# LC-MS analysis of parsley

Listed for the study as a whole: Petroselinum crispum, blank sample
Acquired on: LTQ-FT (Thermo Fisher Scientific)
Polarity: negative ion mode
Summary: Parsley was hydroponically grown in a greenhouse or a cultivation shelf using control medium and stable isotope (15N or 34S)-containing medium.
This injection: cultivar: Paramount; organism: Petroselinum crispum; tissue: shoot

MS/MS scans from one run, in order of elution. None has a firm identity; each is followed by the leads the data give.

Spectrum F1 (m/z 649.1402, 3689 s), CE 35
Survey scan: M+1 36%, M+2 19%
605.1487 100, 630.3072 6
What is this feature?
Candidate ion formulas, none certain: C29H29O17- 0.67. If right, neutral C29H30O17, [M-H]-. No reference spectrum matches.

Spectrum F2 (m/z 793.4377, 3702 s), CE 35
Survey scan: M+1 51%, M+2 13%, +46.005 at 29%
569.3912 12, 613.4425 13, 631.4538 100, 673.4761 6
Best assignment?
The ion is C42H65O14-. This scan alone may not settle the call.

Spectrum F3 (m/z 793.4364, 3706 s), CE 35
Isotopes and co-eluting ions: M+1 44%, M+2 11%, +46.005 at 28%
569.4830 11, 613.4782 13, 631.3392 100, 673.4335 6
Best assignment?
The ion is C42H65O14-. This scan alone may not settle the call.

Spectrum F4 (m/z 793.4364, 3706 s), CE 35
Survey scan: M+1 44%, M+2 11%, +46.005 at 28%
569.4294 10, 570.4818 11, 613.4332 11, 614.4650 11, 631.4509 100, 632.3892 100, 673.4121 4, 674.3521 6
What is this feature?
The ion is C42H65O14-. This scan alone may not settle the call.

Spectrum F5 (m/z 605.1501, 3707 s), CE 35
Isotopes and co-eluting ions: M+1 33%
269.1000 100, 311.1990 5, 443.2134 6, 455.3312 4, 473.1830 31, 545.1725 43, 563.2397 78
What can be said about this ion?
Ion formula probably C28H29O15-. This scan alone may not settle the call. Some main peaks are unassigned, so the spectrum may be mixed.

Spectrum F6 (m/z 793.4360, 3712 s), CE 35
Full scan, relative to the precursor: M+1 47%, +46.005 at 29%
569.4708 11, 570.5554 11, 613.3453 12 C28H53O14-, 614.4232 11, 631.4197 100 C37H59O8-, 632.5064 100, 673.3178 5, 674.4503 8
Annotation?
The ion is C42H65O14-. Class: Prenol lipids. This scan alone may not settle the call. Estimated probability 0.97.

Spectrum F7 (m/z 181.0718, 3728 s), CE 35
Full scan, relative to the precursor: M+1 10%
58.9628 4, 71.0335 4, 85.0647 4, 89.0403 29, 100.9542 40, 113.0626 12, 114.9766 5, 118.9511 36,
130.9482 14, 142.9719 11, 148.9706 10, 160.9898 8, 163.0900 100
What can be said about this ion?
Ion formula probably C6H13O6-. This scan alone may not settle the call. Some main peaks are unassigned, so the spectrum may be mixed.

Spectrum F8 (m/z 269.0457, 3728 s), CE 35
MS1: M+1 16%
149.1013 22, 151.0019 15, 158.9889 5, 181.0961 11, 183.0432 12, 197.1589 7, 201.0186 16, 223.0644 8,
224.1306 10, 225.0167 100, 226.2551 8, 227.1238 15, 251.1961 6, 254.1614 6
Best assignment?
Ion formula probably C15H9O5-. This scan alone may not settle the call. Some main peaks are unassigned, so the spectrum may be mixed.

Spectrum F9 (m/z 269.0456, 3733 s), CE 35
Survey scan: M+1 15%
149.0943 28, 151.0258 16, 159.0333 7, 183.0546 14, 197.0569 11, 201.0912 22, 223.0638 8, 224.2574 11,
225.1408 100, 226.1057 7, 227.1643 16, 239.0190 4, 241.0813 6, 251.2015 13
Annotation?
Ion formula probably C15H9O5-. Some main peaks are unassigned, so the spectrum may be mixed.

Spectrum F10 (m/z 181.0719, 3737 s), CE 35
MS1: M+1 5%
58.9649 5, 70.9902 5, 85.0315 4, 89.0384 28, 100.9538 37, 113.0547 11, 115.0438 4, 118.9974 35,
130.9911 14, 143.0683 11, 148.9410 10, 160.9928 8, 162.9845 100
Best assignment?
Ion formula probably C6H13O6-. Some main peaks are unassigned, so the spectrum may be mixed.

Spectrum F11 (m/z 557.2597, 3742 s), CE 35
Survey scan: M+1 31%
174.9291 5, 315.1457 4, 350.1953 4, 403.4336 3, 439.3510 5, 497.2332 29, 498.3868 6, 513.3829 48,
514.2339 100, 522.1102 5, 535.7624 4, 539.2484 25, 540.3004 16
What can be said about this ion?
Ion formula probably C27H41O12-. Some main peaks are unassigned, so the spectrum may be mixed.

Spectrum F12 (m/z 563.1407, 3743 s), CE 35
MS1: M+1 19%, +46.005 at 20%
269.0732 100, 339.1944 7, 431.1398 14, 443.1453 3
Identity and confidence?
Ion formula probably C26H27O14-. This scan alone may not settle the call. Some main peaks are unassigned, so the spectrum may be mixed.

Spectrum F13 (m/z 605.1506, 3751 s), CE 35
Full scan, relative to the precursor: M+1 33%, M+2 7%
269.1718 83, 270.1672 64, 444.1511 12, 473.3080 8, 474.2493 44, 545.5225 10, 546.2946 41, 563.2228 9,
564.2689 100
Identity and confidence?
Ion formula probably C28H29O15-. This scan alone may not settle the call. Some main peaks are unassigned, so the spectrum may be mixed.

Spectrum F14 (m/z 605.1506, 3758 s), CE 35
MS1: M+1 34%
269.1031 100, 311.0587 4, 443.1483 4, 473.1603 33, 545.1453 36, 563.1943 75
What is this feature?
Ion formula probably C28H29O15-. This scan alone may not settle the call. Some main peaks are unassigned, so the spectrum may be mixed.

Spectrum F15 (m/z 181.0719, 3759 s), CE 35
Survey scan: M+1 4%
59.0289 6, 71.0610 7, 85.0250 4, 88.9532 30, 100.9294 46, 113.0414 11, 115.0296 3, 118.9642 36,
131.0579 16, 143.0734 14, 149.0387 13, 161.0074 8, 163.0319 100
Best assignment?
Ion formula probably C6H13O6-. This scan alone may not settle the call. Some main peaks are unassigned, so the spectrum may be mixed.

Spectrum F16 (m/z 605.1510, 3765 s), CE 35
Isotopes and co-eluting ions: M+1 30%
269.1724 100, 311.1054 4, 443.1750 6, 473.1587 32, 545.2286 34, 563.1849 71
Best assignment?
Ion formula probably C28H29O15-. This scan alone may not settle the call. Some main peaks are unassigned, so the spectrum may be mixed.

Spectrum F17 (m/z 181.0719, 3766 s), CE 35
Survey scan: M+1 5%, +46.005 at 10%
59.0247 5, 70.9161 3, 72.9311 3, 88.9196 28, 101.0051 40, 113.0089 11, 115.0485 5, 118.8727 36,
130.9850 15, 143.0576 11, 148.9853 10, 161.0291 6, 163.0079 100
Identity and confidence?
Ion formula probably C6H13O6-. Some main peaks are unassigned, so the spectrum may be mixed.

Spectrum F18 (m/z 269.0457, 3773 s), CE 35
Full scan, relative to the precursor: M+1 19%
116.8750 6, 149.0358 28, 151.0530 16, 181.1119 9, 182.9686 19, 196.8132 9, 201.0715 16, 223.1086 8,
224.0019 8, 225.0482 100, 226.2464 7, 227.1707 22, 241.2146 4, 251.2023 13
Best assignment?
Ion formula probably C15H9O5-. This scan alone may not settle the call. Some main peaks are unassigned, so the spectrum may be mixed.

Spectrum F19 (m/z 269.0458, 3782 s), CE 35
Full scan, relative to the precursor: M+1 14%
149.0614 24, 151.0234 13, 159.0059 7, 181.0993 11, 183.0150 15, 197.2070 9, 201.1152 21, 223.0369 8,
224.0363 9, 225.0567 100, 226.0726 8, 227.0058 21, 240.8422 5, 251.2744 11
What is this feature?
Precursor loses CO2 to 225.0567. Candidate ion formulas, none certain: C15H9O5- 0.45. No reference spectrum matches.

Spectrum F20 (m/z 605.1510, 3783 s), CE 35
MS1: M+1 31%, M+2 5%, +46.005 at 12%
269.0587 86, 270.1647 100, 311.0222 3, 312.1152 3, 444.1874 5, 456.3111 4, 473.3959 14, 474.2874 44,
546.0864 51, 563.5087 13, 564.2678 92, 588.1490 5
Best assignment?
Ion formula probably C28H29O15-. This scan alone may not settle the call. Some main peaks are unassigned, so the spectrum may be mixed.

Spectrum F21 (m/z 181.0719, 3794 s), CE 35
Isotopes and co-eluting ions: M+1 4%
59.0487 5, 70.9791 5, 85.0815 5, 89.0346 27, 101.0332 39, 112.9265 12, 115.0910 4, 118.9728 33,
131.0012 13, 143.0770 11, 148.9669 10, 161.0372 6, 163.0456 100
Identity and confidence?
Ion formula probably C6H13O6-. This scan alone may not settle the call. Some main peaks are unassigned, so the spectrum may be mixed.

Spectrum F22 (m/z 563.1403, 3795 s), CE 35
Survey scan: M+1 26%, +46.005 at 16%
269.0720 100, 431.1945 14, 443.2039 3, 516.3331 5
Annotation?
The ion is C26H27O14-. This scan alone may not settle the call. Some main peaks are unassigned, so the spectrum may be mixed.

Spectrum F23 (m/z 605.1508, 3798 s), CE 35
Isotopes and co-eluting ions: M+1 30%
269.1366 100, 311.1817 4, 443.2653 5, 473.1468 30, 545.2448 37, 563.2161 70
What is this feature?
Ion formula probably C28H29O15-. This scan alone may not settle the call. Some main peaks are unassigned, so the spectrum may be mixed.

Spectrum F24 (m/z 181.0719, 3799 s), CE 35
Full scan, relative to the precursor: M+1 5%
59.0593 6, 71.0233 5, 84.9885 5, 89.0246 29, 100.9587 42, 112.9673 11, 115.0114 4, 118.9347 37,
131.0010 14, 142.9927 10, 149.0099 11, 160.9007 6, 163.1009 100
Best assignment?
Ion formula probably C6H13O6-. Some main peaks are unassigned, so the spectrum may be mixed.

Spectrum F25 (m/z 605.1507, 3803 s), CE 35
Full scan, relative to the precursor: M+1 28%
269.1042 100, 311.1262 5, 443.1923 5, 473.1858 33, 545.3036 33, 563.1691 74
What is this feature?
Ion formula probably C28H29O15-. This scan alone may not settle the call.

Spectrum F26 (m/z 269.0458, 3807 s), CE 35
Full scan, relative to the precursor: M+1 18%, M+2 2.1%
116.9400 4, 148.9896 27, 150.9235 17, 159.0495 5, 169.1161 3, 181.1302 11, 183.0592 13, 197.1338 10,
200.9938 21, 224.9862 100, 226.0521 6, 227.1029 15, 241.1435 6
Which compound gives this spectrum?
Ion formula probably C15H9O5-. This scan alone may not settle the call. Some main peaks are unassigned, so the spectrum may be mixed.

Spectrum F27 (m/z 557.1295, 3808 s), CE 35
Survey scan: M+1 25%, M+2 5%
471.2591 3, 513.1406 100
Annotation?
Precursor loses CO2 to 513.1406. Candidate ion formulas, none certain: C27H25O13- 0.72. If right, neutral C27H26O13, [M-H]-. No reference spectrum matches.

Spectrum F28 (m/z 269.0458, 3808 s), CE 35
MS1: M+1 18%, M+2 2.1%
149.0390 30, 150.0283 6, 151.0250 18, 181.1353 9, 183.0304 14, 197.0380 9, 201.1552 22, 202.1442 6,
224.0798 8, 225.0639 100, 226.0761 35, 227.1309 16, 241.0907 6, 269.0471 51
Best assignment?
Ion formula probably C15H9O5-. This scan alone may not settle the call. Some main peaks are unassigned, so the spectrum may be mixed.

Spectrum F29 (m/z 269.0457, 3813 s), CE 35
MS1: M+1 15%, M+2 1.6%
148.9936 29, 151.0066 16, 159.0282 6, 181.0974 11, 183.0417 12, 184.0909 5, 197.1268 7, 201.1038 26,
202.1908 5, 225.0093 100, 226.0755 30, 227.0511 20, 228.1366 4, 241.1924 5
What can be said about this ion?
Ion formula probably C15H9O5-. This scan alone may not settle the call. Some main peaks are unassigned, so the spectrum may be mixed.
